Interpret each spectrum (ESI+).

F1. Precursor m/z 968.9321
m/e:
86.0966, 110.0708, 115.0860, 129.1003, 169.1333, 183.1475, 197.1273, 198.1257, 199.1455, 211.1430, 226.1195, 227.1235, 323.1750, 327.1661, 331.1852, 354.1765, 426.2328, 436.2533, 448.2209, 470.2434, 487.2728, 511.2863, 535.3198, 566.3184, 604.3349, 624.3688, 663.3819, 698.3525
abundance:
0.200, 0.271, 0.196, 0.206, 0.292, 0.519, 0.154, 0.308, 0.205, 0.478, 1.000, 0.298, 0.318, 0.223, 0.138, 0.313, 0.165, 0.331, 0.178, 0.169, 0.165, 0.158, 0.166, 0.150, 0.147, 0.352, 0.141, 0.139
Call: Fragments with one fitting formula: 115.0860 C5H11N2O+, 110.0708 C5H8N3+, 86.0966 C5H12N+. Often a marker: 110.0708 (histidine immonium), 86.0966 (leucine or isoleucine immonium); isomers are possible. RT = 302 s

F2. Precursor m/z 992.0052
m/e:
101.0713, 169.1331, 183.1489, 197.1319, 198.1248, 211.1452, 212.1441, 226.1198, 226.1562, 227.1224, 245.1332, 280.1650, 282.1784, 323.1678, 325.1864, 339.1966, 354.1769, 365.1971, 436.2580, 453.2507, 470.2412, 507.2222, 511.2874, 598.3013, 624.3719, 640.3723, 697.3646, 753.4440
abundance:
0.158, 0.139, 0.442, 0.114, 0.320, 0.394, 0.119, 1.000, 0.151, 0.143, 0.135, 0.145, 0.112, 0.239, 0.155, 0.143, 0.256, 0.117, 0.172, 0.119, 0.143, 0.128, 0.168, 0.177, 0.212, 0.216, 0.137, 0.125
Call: Fragments with one fitting formula: 101.0713 C4H9N2O+. RT = 305 s

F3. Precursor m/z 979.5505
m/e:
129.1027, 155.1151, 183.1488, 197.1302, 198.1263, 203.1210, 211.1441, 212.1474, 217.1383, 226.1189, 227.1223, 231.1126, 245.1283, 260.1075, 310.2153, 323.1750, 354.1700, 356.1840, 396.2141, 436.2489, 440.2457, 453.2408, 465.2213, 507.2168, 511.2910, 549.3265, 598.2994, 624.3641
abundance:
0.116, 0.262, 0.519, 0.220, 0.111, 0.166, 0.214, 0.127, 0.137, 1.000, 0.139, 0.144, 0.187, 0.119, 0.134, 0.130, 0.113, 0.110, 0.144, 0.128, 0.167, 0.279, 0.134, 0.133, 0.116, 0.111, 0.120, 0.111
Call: Fragments with one fitting formula: 129.1027 C6H13N2O+. RT = 313 s

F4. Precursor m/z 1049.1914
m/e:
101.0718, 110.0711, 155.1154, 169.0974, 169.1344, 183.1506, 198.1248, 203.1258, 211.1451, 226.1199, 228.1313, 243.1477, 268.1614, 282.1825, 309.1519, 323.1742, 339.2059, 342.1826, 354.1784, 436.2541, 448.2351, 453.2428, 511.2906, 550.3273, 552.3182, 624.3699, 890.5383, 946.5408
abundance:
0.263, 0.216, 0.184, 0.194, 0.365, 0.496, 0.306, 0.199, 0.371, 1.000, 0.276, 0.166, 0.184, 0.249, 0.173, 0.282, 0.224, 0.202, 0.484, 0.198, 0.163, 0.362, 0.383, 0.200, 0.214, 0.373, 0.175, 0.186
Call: Fragments with one fitting formula: 169.1344 C9H17N2O+, 110.0711 C5H8N3+, 101.0718 C4H9N2O+. Often a marker: 110.0711 (histidine immonium); isomers are possible. RT = 318 s

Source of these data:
Species: Homo sapiens
Mass spectrometer: maXis
Sample: extract: methanol-water (4:1); method: positive ESI, C18 RP-UPLC, maXis Impact, 5 uL injection; material: breast milk; clinical group: healthy
Tags: breast milk, GNPS, SEED CMI
Repository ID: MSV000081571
